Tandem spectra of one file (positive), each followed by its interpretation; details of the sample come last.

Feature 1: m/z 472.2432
59.0495[6] <C3H7O+>
72.0809[3]
84.0808[2]
91.0542[1]
103.0749[1]
119.0853[1]
121.1011[1]
124.0755[5] <C7H10NO+>
131.0702[8] <C6H11O3+>
133.1013[1]
166.0865[2]
168.0654[6] <C8H10NO3+>
180.1018[100] <C10H14NO2+>
181.1051[5]
303.1697[29] <C17H23N2O3+>
304.1723[3]
347.1598[28] <C18H23N2O5+>
348.1651[3]
Result: Tentative composition C25H34N3O6+. Another ion of the same compound would help confirm this. Retention 226 s.

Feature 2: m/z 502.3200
70.0652[13]
81.0702[8] <C6H9+>
84.0809[18]
93.0700[10] <C7H9+>
95.0854[10] <C7H11+>
105.0698[12] <C8H9+>
110.0711[12]
112.0881[8]
133.1010[12] <C10H13+>
149.0958[8] <C10H13O+>
185.1325[9] <C14H17+>
191.1443[7]
194.0811[14] <C10H12NO3+>
209.1040[47] <C11H15NO3+•>
210.1109[17]
266.0418[7]
333.1789[67]
345.1439[36]
407.1509[8]
456.3104[9]
502.3211[100] <precursor>
Result: Tentative composition C22H48NO11+. The call may need more than this one scan. Retention 226 s.

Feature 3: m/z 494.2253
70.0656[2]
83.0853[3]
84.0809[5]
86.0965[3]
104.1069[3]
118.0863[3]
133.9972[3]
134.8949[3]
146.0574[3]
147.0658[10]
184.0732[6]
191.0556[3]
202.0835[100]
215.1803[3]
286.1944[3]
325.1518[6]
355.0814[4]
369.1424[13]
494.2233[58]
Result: Small ions: 84.0809 C5H10N+. Candidate ion formulas, none certain: C25H33N3NaO6+ 0.20. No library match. Retention 227 s.

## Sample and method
Sample origin: Mus musculus
Instrument: Q Exactive
Preparation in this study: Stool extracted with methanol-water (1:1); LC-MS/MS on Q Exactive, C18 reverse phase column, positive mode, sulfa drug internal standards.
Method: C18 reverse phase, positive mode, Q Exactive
Strain: C57BL/6N
Sleep: ad libitum
Extract: methanol-water (1:1)
Treatment: BBS (control)
Material: stool
Latitude and longitude as deposited: 42.06 N, 87.67 W
Time: surgery
Title: ONR Primary - Stool
